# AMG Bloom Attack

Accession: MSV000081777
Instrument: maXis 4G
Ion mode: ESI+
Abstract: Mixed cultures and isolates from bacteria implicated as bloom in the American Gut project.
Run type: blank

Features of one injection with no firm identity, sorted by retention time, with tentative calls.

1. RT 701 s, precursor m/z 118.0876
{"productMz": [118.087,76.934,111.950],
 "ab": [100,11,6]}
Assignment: Composition C5H12NO2+; not identified further. This scan alone may not settle the call.

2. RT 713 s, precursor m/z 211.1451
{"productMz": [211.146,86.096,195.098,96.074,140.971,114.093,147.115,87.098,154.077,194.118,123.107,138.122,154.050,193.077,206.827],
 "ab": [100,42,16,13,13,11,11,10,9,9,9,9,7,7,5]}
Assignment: Neutral losses: NH3 to 194.118.

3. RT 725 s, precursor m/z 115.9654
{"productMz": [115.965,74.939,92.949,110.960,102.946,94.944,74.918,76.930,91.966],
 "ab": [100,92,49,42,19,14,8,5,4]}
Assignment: Reads as inorganic or metal-containing ion.

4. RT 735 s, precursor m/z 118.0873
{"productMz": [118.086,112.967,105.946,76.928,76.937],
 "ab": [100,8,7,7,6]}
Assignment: Ion formula probably C5H12NO2+. This scan alone may not settle the call.

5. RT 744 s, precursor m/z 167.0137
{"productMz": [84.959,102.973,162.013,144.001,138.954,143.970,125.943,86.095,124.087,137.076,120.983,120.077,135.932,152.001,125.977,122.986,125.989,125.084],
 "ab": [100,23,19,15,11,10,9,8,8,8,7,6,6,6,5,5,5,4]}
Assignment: Reads as calcium adduct ion (CaC5H7N2O2+). This scan alone may not settle the call.

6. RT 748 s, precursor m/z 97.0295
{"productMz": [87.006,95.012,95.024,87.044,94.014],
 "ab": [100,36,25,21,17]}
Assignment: Ion formula probably C5H5O2+. This scan alone may not settle the call.

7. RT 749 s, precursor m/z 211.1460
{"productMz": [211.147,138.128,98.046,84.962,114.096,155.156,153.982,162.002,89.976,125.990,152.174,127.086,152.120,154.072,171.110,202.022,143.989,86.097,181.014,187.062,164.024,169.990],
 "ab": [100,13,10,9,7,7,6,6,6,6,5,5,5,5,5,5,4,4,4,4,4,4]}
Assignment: No confident match or formula.

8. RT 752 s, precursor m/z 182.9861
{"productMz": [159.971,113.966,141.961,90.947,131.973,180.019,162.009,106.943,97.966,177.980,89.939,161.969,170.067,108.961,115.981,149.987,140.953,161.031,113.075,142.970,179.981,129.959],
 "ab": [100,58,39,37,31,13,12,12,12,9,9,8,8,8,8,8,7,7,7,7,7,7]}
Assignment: Reads as inorganic or metal-containing ion.

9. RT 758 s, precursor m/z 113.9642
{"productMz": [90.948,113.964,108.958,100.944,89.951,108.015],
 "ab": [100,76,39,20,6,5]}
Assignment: Reads as iron adduct ion (FeC2H4NO+).

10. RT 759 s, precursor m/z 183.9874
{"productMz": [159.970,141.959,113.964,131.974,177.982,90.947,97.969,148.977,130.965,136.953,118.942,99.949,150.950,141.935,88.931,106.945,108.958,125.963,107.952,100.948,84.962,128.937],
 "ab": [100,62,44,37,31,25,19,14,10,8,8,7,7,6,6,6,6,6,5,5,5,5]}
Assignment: Reads as inorganic or metal-containing ion.

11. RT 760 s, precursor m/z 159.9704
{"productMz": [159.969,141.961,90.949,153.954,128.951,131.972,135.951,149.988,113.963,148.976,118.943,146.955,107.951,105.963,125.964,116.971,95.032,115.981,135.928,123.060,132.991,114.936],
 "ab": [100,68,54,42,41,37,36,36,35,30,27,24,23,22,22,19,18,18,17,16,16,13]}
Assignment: Reads as inorganic or metal-containing ion. This scan alone may not settle the call.

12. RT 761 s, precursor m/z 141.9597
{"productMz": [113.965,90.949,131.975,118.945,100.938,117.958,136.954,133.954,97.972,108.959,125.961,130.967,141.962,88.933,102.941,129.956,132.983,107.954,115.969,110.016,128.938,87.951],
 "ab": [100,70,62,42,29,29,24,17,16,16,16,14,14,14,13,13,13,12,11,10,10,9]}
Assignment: Reads as inorganic or metal-containing ion.

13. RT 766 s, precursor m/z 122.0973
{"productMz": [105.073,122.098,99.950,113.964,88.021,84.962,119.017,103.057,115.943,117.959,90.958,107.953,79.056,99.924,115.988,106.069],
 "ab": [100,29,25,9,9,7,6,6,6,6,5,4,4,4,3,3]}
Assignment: Composition C8H12N+; not identified further. This scan alone may not settle the call.

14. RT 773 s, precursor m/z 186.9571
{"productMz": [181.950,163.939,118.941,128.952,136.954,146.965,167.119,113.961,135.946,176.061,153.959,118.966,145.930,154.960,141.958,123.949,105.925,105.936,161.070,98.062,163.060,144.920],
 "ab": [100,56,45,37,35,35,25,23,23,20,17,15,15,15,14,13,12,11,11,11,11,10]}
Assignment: Reads as inorganic or metal-containing ion. This scan alone may not settle the call.

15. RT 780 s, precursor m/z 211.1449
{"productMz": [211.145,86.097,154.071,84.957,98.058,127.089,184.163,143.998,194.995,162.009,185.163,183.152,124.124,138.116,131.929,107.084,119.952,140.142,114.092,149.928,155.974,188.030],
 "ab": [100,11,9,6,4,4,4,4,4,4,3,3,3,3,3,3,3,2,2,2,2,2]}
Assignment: [M+H]+ of C11H18N2O2; a weak lead is Cyclo(proline-leucine), CC(C)CC1NC(=O)C2CCCN2C1=O or something close to it.
